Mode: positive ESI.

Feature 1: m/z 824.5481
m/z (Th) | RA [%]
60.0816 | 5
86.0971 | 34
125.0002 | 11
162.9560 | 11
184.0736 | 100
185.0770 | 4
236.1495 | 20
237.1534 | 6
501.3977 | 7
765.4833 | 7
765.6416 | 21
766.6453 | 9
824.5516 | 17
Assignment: Small ions: 86.0971 C5H12N+, 60.0816 C3H10N+. No confident formula. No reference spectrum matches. Retention 13.1 min.

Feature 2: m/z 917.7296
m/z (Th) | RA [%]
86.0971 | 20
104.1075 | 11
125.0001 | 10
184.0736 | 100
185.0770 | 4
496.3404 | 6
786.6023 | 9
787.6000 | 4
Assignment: Small ions: 104.1075 C5H14NO+, 86.0971 C5H12N+. No confident formula. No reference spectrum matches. Retention 13.1 min.

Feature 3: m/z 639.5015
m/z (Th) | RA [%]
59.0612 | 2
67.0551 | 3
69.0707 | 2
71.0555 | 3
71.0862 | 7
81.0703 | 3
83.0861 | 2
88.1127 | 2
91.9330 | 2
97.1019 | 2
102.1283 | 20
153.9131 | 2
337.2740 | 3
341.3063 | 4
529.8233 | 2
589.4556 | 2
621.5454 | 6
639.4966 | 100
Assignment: Small ions: 102.1283 C6H16N+, 83.0861 C6H11+, 81.0703 C6H9+, 71.0862 C5H11+, 67.0551 C5H7+. No confident formula. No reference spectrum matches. Retention 13.1 min.

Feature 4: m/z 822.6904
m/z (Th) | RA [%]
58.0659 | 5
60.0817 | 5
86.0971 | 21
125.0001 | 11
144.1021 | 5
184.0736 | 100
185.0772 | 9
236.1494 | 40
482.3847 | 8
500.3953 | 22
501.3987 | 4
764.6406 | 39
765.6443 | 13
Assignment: Small ions: 86.0971 C5H12N+, 60.0817 C3H10N+, 58.0659 C3H8N+. No confident formula. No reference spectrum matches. Retention 13.2 min.

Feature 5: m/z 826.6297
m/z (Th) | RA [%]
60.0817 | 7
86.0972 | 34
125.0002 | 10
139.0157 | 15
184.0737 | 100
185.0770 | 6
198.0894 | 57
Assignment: Peaks explained: 198.0894 C6H17NO4P+, 139.0157 C3H8O4P+, 86.0972 C5H12N+. Tentative composition C47H89NO8P+. Retention 13.2 min.

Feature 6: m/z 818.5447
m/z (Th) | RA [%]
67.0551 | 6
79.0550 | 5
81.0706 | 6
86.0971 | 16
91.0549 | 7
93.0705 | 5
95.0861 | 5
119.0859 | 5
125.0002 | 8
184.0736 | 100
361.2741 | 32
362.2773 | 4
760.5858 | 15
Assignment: Small ions: 93.0705 C7H9+, 91.0549 C7H7+, 86.0971 C5H12N+, 81.0706 C6H9+, 67.0551 C5H7+. No confident formula. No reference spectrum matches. Retention 13.2 min.

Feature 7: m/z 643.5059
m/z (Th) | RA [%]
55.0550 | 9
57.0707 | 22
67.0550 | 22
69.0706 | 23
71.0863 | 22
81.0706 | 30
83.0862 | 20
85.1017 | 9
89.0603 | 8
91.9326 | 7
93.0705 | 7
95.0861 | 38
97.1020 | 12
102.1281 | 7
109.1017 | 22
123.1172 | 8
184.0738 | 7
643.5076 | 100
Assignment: Small ions: 109.1017 C8H13+, 95.0861 C7H11+, 81.0706 C6H9+, 69.0706 C5H9+, 57.0707 C4H9+. Tentative formulas, best first: C39H67N2O5+, score 0.12. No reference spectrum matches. Retention 13.2 min.

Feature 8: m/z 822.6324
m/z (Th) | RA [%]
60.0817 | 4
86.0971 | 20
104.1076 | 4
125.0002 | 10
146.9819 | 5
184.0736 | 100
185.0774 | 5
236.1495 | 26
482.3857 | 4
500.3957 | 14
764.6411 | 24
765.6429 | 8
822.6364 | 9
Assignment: Main product ions: 125.0002 C2H6O4P+, 86.0971 C5H12N+. Probably PC O-40:5, C48H88NO7P, as [M+H]+. Retention 13.3 min.

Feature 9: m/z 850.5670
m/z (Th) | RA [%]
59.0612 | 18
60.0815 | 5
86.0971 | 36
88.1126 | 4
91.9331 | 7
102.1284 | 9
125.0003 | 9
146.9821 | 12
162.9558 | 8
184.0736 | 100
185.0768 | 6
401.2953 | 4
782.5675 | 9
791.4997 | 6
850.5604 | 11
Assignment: Small ions: 102.1284 C6H16N+, 86.0971 C5H12N+, 59.0612 C2H7N2+. No confident formula. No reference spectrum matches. Retention 13.3 min.

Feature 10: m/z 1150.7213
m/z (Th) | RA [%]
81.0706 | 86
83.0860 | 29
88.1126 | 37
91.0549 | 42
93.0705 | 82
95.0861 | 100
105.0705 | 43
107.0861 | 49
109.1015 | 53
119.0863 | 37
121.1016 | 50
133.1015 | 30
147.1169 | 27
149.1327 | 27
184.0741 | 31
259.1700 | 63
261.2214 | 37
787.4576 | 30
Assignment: Small ions: 121.1016 C9H13+, 109.1015 C8H13+, 95.0861 C7H11+, 93.0705 C7H9+, 81.0706 C6H9+. No confident formula. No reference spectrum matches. Retention 13.3 min.

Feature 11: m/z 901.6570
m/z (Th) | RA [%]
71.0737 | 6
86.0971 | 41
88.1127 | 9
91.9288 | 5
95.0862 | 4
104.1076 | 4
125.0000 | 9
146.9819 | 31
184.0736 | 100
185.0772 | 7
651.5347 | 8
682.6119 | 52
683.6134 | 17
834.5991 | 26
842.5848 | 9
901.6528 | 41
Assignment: Small ions: 88.1127 C5H14N+, 86.0971 C5H12N+. No confident formula. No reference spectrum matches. Retention 13.3 min.

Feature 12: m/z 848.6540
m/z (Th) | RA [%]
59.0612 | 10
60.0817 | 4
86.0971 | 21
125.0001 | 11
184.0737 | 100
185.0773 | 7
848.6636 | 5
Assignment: Assigned ions: 125.0001 C2H6O4P+, 86.0971 C5H12N+, 60.0817 C3H10N+. Likely formula C50H90NO7P ([M+H]+, ion C50H91NO7P+). Retention 13.4 min.

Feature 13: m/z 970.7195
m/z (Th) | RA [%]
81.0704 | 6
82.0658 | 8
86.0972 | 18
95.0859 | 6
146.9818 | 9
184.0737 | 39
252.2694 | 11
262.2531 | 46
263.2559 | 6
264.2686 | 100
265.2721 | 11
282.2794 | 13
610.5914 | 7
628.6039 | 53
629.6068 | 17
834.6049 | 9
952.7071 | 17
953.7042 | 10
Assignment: Small ions: 95.0859 C7H11+, 86.0972 C5H12N+, 82.0658 C5H8N+, 81.0704 C6H9+. No confident formula. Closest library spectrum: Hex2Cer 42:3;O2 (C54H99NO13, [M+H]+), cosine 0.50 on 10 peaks; too weak to name it. Retention 13.4 min.

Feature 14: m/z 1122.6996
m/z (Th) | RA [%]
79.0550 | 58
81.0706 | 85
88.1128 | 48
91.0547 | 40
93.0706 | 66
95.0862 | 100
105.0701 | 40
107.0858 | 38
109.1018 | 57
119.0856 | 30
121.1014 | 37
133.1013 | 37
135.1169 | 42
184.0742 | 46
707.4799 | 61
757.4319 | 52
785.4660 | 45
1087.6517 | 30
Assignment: Small ions: 109.1018 C8H13+, 95.0862 C7H11+, 93.0706 C7H9+, 81.0706 C6H9+, 79.0550 C6H7+. No confident formula. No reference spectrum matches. Retention 13.4 min.

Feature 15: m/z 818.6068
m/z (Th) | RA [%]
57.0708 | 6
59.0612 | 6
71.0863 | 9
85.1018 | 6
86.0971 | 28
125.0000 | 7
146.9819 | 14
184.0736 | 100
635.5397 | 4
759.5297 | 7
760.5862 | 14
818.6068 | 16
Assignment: A weak lead: PC O-40:7, C48H84NO7P, [M+H]+. This scan alone may not settle the call. Retention 13.4 min.

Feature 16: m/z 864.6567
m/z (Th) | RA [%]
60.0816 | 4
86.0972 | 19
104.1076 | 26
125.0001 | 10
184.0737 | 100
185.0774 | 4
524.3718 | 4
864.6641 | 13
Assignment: Small ions: 104.1076 C5H14NO+, 86.0972 C5H12N+. No confident formula. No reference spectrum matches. Retention 13.5 min.

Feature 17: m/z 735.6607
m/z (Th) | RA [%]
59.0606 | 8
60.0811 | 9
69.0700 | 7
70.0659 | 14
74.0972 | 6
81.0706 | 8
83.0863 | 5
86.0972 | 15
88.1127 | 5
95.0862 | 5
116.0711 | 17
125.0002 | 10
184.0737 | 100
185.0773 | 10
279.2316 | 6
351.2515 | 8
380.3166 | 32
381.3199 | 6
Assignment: Small ions: 116.0711 C5H10NO2+, 86.0972 C5H12N+, 81.0706 C6H9+, 70.0659 C4H8N+, 60.0811 C3H10N+. No confident formula. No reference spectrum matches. Retention 13.5 min.

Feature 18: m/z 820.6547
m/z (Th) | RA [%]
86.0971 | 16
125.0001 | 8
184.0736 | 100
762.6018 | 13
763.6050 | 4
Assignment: Tentative composition C47H92NNaO6P+. Another ion of the same compound would help confirm this. Retention 13.5 min.

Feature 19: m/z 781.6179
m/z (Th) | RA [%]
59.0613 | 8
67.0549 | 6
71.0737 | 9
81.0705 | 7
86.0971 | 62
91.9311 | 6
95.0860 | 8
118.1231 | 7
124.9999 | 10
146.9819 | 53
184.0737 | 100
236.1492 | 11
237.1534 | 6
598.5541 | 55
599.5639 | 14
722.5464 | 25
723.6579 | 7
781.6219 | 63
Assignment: Precursor loses C3H9N to 722.5464. Fragments: 146.9819 C2H5NaO4P+, 86.0971 C5H12N+. Tentative composition C43H87N2NaO6P+. Retention 13.5 min.

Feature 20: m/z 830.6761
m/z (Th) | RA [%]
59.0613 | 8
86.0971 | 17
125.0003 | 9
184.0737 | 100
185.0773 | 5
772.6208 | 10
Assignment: Small ions: 86.0971 C5H12N+, 59.0613 C2H7N2+. No confident formula. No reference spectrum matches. Retention 13.5 min.

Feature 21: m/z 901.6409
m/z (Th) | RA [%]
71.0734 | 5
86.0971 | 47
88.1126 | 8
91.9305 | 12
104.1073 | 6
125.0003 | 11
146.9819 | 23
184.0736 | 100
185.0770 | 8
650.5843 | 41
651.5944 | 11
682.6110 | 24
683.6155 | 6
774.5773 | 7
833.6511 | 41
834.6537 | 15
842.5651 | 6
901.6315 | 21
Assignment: Small ions: 104.1073 C5H14NO+, 88.1126 C5H14N+, 86.0971 C5H12N+. No confident formula. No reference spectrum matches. Retention 13.5 min.

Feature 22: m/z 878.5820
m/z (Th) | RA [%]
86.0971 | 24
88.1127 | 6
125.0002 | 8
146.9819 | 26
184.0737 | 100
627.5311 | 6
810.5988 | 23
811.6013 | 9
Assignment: Tentative composition C47H86NNaO10P+. Another ion of the same compound would help confirm this. Retention 13.5 min.

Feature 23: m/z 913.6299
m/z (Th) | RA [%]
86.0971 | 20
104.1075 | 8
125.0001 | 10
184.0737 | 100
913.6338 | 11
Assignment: Small ions: 104.1075 C5H14NO+, 86.0971 C5H12N+. No confident formula. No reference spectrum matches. Retention 13.5 min.

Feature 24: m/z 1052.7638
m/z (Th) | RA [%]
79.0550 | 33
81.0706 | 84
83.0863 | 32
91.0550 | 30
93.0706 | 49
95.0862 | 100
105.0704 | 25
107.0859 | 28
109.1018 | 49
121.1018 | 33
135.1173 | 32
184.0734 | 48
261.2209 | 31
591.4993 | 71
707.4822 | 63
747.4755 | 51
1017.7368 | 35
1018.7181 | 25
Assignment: Small ions: 109.1018 C8H13+, 95.0862 C7H11+, 93.0706 C7H9+, 81.0706 C6H9+, 79.0550 C6H7+. No confident formula. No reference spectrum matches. Retention 13.6 min.

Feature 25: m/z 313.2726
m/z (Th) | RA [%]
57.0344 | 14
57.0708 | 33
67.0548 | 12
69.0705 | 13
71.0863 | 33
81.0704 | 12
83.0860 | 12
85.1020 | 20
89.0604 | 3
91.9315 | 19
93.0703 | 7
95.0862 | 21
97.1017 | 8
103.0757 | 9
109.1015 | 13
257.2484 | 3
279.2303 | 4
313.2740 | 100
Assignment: Fragments: 95.0862 C7H11+, 71.0863 C5H11+, 57.0708 C4H9+. A weak lead: MG 16:0, C19H38O4, [M+H-H2O]+. Retention 13.6 min.

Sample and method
Sample origin: Homo sapiens
Mass spectrometer: Q-Exactive
Preparation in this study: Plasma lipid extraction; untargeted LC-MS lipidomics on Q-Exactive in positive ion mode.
Clinical group: normal control
Material: plasma
Method: positive mode LC-MS, Q-Exactive
Data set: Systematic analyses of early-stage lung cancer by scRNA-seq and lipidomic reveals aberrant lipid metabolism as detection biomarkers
